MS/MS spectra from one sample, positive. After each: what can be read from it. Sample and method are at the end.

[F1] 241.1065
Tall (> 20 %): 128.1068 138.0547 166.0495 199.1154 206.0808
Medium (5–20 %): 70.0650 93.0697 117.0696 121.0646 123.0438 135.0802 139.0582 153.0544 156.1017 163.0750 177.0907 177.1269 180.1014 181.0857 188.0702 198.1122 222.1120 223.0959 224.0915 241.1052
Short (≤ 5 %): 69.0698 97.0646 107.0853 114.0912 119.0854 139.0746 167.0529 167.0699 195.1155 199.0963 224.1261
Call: The ion is C12H17O5+. A better scan would help confirm this. Much of the strong signal is not assigned to this ion. Observed at 2.9 min.

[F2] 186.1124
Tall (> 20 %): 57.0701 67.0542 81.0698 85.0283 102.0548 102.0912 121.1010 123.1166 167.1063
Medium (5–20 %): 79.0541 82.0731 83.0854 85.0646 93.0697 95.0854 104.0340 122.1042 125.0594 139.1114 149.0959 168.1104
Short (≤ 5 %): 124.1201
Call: Ion C9H16NO3+, likely [M+H]+ of C9H15NO3; structure open. Observed at 2.9 min.
Ranked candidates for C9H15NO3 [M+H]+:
  7% CC(=O)CC(=O)NC(=O)CC(C)C (in silico)
  6% 2-methyl-N-(3-oxobutanoyl)butanamide, CCC(C)C(=O)NC(=O)CC(C)=O
  4% N-(3-oxobutanoyl)pentanamide, CCCCC(=O)NC(=O)CC(C)=O
  83% something else
Assigned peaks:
  57.0701: C4H9+
  67.0542: C5H7+
  79.0541: C6H7+
  81.0698: C6H9+
  83.0854: C6H11+
  85.0283: C4H5O2+
  85.0646: C5H9O+
  93.0697: C7H9+ (loss of C2H7NO3)
  95.0854: C7H11+ (loss of C2H5NO3)
  102.0548: C4H8NO2+ (loss of C5H8O)
  102.0912: C5H12NO+ (loss of C4H4O2)
  104.0340: C3H6NO3+ (loss of C6H10)
  125.0594: C7H9O2+ (loss of C2H7NO)

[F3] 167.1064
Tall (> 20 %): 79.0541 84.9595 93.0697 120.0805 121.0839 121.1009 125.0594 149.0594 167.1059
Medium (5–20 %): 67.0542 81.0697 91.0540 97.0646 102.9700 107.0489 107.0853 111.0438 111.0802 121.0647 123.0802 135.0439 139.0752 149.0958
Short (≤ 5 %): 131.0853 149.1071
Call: Neutral losses: H2O to 149.0958, C3H6 to 125.0594, CH2O2 to 121.1009, C2H4O2 to 107.0853. Small ions: 149.0958 C10H13O+, 125.0594 C7H9O2+, 123.0802 C8H11O+, 121.1009 C9H13+, 121.0647 C8H9O+, 120.0805 C8H10N+, 111.0802 C7H11O+, 111.0438 C6H7O2+, 107.0853 C8H11+, 107.0489 C7H7O+, 97.0646 C6H9O+, 93.0697 C7H9+, 91.0540 C7H7+, 81.0697 C6H9+, 79.0541 C6H7+, 67.0542 C5H7+. Possible markers: 120.0805 (phenylalanine immonium). Observed at 2.9 min.

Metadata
Instrument: Q Exactive
This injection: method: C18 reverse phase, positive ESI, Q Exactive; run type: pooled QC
Data set: Chemical and Genetic Fungal Diversity
MassIVE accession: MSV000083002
